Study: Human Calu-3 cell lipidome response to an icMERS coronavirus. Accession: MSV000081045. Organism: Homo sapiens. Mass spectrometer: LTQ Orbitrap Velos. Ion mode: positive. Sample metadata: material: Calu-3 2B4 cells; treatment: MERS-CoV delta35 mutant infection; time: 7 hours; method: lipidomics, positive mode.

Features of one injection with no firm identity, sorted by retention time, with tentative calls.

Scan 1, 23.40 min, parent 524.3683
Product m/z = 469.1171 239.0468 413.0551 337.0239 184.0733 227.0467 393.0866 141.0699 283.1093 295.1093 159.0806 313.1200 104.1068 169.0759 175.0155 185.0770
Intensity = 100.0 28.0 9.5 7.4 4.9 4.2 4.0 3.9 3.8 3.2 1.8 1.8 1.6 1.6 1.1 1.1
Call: Composition C26H55NO7P+; not identified further. Much of the strong signal is not assigned to this ion.

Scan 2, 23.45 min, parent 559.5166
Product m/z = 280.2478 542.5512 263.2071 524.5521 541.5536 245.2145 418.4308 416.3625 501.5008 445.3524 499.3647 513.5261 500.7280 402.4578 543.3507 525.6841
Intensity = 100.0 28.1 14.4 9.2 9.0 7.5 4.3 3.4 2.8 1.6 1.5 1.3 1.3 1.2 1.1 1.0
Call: Best ion formula, uncertain: C36H67N2O2+. A better scan would help confirm this. Much of the strong signal is not assigned to this ion.

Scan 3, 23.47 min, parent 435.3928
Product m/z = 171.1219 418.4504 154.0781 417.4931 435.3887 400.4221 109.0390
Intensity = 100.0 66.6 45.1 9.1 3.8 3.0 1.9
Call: Best ion formula, uncertain: C27H51N2O2+. A better scan would help confirm this. Much of the strong signal is not assigned to this ion.

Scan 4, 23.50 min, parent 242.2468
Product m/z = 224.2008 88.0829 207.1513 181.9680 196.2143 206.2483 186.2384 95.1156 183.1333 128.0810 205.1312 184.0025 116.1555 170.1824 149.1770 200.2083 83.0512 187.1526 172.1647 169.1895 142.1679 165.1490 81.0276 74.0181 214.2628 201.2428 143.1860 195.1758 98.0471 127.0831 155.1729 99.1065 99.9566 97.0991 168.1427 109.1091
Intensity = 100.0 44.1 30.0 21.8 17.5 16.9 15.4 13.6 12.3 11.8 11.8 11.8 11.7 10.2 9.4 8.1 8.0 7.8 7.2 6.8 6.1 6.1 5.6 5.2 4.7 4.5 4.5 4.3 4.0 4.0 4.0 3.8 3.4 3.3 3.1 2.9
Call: Best ion formula, uncertain: C15H32NO+. A better scan would help confirm this. Much of the strong signal is not assigned to this ion.

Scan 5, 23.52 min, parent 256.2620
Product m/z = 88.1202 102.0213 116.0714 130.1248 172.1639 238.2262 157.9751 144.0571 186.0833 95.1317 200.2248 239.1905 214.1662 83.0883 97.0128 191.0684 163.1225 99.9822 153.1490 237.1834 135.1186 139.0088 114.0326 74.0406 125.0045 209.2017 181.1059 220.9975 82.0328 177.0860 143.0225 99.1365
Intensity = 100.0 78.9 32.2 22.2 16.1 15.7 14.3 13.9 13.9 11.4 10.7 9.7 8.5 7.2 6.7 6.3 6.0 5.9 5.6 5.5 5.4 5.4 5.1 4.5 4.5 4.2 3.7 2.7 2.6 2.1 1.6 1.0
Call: Best ion formula, uncertain: C16H34NO+. Much of the strong signal is not assigned to this ion.

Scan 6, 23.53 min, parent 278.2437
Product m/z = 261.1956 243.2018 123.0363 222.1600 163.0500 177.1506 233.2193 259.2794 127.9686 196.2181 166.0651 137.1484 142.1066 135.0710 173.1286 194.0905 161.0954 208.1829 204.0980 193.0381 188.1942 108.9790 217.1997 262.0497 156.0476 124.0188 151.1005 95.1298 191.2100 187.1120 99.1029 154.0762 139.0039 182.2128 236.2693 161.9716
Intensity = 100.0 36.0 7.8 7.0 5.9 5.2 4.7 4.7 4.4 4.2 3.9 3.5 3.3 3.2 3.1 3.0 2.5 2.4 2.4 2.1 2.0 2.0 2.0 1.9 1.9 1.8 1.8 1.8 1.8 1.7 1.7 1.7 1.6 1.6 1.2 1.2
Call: Best ion formula, uncertain: C16H33NNaO+. This ion alone may not settle the call. Much of the strong signal is not assigned to this ion.

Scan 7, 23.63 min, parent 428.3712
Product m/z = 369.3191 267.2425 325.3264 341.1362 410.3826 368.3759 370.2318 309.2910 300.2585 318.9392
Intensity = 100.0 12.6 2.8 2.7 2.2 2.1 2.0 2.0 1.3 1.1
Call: Best ion formula, uncertain: C25H50NO4+. A better scan would help confirm this. Much of the strong signal is not assigned to this ion.

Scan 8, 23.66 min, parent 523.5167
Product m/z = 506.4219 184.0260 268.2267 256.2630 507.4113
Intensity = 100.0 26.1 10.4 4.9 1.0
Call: Best ion formula, uncertain: C33H67N2O2+. A better scan would help confirm this. Much of the strong signal is not assigned to this ion.

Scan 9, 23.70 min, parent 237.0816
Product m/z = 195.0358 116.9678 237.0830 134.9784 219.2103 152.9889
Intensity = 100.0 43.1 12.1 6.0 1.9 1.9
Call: Reads as calcium adduct ion (CaC8H21O3S+). Estimated probability 0.93.

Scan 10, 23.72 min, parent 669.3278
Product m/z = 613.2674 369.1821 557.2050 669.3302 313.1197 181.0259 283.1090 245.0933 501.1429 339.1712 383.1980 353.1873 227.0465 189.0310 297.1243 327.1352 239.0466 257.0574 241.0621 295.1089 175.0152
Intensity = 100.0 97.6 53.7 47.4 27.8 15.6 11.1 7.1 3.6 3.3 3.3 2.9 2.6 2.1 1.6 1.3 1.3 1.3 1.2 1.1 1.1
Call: Neutral losses: C4H8 to 613.2674. Tentative formulas, best first: C41H46N2NaO5+ (score 0.14, explains 100%).

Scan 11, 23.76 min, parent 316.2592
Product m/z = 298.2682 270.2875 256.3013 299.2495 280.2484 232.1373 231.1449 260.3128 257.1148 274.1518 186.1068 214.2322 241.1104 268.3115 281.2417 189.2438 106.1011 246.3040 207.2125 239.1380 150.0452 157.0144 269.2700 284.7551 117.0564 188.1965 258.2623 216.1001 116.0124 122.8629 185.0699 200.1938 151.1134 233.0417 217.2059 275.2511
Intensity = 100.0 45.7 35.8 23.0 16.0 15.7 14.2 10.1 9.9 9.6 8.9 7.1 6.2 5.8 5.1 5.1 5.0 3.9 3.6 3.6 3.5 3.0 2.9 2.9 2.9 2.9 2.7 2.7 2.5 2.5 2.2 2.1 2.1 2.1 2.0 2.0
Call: Composition C19H35NNaO+; not identified further. This ion alone may not settle the call. Much of the strong signal is not assigned to this ion.

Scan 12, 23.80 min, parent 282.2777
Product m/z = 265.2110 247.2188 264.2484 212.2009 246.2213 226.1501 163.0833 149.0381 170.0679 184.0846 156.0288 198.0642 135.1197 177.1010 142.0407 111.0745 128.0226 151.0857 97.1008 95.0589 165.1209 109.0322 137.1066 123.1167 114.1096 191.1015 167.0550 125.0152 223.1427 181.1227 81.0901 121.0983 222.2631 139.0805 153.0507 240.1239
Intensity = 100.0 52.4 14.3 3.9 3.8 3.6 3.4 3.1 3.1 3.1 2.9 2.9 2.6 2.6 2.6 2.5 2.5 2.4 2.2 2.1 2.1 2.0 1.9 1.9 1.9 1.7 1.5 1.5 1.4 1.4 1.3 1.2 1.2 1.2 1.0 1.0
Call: Composition C18H36NO+; not identified further. A better scan would help confirm this. Much of the strong signal is not assigned to this ion.

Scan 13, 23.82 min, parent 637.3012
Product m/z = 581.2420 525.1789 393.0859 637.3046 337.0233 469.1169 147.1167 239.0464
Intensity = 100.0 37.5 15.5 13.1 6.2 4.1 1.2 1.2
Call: Neutral losses: C4H8 to 581.2420. Tentative formulas, best first: C27H50NaO15+ (score 0.68, explains 100%); C29H49O15+ (score 0.20, explains 96%); C33H49O10S+ (score 0.09, explains 96%). The first would be C27H50O15 as [M+Na]+. Under C27H50NaO15+: main product ions: 581.2420 C23H42NaO15+, 525.1789 C19H34NaO15+, 469.1169 C15H26NaO15+, 393.0859 C11H21O15+, 337.0233 C7H13O15+.

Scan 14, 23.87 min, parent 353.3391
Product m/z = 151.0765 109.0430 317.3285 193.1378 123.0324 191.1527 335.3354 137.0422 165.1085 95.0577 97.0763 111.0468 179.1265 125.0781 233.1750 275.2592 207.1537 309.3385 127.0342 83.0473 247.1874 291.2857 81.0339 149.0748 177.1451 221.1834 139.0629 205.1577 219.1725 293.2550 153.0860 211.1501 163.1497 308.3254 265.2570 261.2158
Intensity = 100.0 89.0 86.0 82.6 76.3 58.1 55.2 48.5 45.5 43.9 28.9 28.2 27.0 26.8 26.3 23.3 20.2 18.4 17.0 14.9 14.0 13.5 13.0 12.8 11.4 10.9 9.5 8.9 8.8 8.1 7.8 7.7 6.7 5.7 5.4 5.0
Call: Composition C23H45O2+; not identified further. A better scan would help confirm this. Much of the strong signal is not assigned to this ion.

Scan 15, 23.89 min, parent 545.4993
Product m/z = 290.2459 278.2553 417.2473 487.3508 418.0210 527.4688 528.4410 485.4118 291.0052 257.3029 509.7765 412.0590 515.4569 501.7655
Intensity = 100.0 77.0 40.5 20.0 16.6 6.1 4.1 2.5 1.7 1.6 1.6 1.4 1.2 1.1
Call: Best ion formula, uncertain: C33H66N2NaO2+. This ion alone may not settle the call.
